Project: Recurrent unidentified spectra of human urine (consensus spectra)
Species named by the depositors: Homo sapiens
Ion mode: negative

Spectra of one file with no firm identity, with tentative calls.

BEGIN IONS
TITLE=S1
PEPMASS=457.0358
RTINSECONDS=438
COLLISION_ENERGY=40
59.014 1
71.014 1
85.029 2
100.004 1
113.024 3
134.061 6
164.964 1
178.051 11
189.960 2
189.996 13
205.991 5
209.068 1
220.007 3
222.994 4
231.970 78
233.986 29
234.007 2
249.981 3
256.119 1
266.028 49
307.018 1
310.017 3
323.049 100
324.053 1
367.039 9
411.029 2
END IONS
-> Ranked ion formulas (unconfirmed): C20H13N2O9S- 0.20.

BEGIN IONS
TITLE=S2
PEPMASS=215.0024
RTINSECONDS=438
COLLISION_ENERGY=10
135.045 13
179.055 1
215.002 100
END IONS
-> Ion formula probably C8H7O5S-. Estimated probability 0.66.
Peak assignments: 135.045 = C8H7O2- loss of SO3; 215.002 = precursor

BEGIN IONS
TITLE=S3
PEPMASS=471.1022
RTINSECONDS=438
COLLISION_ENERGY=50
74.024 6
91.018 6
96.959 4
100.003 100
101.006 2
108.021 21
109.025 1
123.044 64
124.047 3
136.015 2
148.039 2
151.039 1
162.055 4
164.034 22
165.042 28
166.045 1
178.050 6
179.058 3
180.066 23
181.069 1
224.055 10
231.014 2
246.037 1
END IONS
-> Small ions: 100.003 C3H2NO3-, 74.024 C2H4NO2-.

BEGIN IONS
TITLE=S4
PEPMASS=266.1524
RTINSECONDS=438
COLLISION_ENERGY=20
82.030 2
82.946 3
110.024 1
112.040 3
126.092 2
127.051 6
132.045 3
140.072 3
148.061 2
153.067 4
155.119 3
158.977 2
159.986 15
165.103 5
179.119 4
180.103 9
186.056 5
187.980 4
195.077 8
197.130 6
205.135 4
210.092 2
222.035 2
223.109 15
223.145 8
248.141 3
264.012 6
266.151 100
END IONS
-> Precursor loses H2O to 248.141, HNCO to 223.145. Small ions: 112.040 C5H6NO2-, 110.024 C5H4NO2-, 82.030 C4H4NO-.

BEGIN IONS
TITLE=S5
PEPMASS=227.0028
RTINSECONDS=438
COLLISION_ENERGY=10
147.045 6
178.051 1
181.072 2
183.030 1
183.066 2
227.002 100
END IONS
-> Ion C9H7O5S-, likely [M-H]- of C9H8O5S; structure open. Estimated probability 0.89.
Chance of each structure for C9H8O5S [M-H]-: {4-[(1E)-3-oxoprop-1-en-1-yl]phenyl}oxidanesulfonic acid, O=CC=Cc1ccc(OS(=O)(=O)O)cc1 (0.11); {3-[(1E)-3-oxoprop-1-en-1-yl]phenyl}oxidanesulfonic acid, O=CC=Cc1cccc(OS(=O)(=O)O)c1 (0.06); sulfo 3-phenylprop-2-enoate, O=C(C=Cc1ccccc1)OS(=O)(=O)O (0.05); other (0.78)
Peak assignments: 147.045 = C9H7O2- loss of SO3; 183.030 = C8H7O5- loss of CS; 227.002 = precursor

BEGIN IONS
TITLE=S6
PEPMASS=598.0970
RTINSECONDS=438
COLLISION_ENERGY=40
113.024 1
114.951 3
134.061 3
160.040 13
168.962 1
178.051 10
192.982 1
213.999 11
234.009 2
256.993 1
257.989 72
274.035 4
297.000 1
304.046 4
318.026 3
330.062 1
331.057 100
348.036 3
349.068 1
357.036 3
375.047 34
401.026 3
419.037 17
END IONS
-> Ranked ion formulas (unconfirmed): C24H25NO15P- 0.10; C17H30NO18P2- 0.09.

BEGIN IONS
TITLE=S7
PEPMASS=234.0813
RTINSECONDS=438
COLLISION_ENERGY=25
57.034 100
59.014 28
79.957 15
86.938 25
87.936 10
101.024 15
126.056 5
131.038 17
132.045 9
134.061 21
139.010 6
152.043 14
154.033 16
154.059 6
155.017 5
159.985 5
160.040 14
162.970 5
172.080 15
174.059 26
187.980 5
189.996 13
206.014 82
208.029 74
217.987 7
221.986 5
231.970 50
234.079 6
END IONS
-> Ion formula probably C9H16NO4S-.

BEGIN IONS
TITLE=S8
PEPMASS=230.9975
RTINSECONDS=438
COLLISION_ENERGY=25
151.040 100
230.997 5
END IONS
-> Ion formula probably C8H7O6S-. This scan alone may not settle the call. Estimated probability 0.72.
Peak assignments: 151.040 = C8H7O3- loss of SO3; 230.997 = precursor

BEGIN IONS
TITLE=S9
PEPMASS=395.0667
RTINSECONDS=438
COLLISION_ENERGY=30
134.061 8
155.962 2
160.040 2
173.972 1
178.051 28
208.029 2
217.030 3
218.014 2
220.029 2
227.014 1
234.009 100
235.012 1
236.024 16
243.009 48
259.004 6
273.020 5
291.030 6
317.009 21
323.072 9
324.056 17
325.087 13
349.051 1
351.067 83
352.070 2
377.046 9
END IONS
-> Ranked ion formulas (unconfirmed): C15H15N4O7S- 0.20.

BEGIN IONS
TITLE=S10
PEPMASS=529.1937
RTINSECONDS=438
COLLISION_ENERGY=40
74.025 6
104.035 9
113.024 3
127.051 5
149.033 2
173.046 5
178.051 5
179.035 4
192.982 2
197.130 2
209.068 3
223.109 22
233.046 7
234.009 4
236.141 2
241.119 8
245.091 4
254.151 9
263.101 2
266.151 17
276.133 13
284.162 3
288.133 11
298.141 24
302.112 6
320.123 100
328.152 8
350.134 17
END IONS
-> Small ions: 104.035 C3H6NO3-, 74.025 C2H4NO2-.

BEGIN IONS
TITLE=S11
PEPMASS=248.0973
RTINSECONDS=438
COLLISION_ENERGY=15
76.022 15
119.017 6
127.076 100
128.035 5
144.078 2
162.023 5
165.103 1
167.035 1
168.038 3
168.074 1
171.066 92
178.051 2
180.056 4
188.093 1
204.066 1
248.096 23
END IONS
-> Ranked ion formulas (unconfirmed): C10H18NO4S- 0.68. The first would be C10H19NO4S as [M-H]-. If C10H18NO4S-: fragments: 171.066 C8H11O4-, 162.023 C5H8NO3S-, 128.035 C5H6NO3-, 127.076 C7H11O2-, 119.017 C4H7O2S-, 76.022 C2H6NS-.

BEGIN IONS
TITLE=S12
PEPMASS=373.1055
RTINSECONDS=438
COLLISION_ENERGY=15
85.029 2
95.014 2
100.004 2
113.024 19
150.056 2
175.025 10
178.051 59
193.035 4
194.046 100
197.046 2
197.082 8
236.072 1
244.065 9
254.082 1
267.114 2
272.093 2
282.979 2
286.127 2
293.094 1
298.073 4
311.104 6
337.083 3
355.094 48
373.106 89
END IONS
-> Precursor loses H2O to 355.094. Ranked ion formulas (unconfirmed): C18H17N2O7- 0.89. The first would be C18H18N2O7 as [M-H]-. If C18H17N2O7-: assigned ions: 355.094 C18H15N2O6-, 311.104 C17H15N2O4-, 197.082 C10H13O4-, 194.046 C9H8NO4-, 193.035 C6H9O7-, 178.051 C9H8NO3-, 175.025 C6H7O6-, 113.024 C5H5O3-.

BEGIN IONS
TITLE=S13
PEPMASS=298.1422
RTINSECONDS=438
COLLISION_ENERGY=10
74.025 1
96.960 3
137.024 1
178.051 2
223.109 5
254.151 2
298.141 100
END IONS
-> Ion formula probably C13H20N3O5-. This spectrum alone may not be enough to confirm it. Estimated probability 0.61.
Peak assignments: 74.025 = C2H4NO2-; 137.024 = C7H5O3-; 178.051 = C9H8NO3-; 223.109 = C11H15N2O3- loss of C2H5NO2; 254.151 = C12H20N3O3- loss of CO2; 298.141 = precursor

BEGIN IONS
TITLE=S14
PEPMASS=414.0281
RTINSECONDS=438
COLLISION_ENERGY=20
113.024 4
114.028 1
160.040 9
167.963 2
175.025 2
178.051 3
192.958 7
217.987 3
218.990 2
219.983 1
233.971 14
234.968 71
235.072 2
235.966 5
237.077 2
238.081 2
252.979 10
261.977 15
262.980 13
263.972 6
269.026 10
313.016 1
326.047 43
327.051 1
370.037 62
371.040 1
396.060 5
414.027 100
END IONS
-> Precursor loses CO2 to 370.037. Small ions: 113.024 C5H5O3-.

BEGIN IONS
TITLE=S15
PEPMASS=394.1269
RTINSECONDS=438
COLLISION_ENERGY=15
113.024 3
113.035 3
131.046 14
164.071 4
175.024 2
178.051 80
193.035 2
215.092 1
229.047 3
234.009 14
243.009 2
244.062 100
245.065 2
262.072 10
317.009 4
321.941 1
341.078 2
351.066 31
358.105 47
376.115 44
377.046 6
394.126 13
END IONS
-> [M-H]- of C17H21N3O8; a weak lead is Asp-Asp-Phe, NC(CC(=O)O)C(=O)NC(CC(=O)O)C(=O)NC(Cc1ccccc1)C(=O)O or something close to it. Estimated probability 0.52.
Chance of each structure for C17H21N3O8 [M-H]-: Asp-Asp-Phe, NC(CC(=O)O)C(=O)NC(CC(=O)O)C(=O)NC(Cc1ccccc1)C(=O)O (0.41); NC(CC(=O)NC(CC(=O)O)C(=O)NC(Cc1ccccc1)C(=O)O)C(=O)O (0.05); other (0.54)
Peak assignments: 131.046 = C4H7N2O3-; 178.051 = C9H8NO3-; 244.062 = C13H10NO4-; 262.072 = C13H12NO5-; 358.105 = C17H16N3O6- loss of 2 H2O; 376.115 = C17H18N3O7- loss of H2O; 394.126 = precursor

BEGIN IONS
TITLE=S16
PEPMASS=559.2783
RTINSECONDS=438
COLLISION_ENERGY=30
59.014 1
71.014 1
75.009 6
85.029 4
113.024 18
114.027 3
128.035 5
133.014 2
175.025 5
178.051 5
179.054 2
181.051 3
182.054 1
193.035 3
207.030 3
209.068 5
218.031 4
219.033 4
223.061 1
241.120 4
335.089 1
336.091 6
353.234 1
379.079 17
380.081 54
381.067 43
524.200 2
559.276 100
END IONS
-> Small ions: 128.035 C5H6NO3-, 113.024 C5H5O3-, 85.029 C4H5O2-, 75.009 C2H3O3-. Possible markers: 113.024 (hexuronic acid or hexose fragment).

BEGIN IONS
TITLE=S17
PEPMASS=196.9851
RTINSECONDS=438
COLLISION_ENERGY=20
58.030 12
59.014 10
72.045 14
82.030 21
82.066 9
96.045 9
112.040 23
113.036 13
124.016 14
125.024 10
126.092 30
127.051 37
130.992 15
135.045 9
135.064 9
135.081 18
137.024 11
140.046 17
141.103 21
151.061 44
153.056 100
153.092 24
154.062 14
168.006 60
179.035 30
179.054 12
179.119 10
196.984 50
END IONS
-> Small ions: 59.014 C2H3O2-.

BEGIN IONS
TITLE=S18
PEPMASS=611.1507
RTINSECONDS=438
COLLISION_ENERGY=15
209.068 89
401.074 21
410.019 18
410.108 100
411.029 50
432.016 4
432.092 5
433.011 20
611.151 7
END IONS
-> Ranked ion formulas (unconfirmed): C23H31O19- 0.15.

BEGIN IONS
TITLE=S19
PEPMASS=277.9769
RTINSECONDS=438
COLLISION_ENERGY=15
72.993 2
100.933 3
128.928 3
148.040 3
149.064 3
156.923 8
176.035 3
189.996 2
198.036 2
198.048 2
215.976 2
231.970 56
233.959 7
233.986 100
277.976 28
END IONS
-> Likely inorganic or metal-containing ion. Estimated probability 0.80.
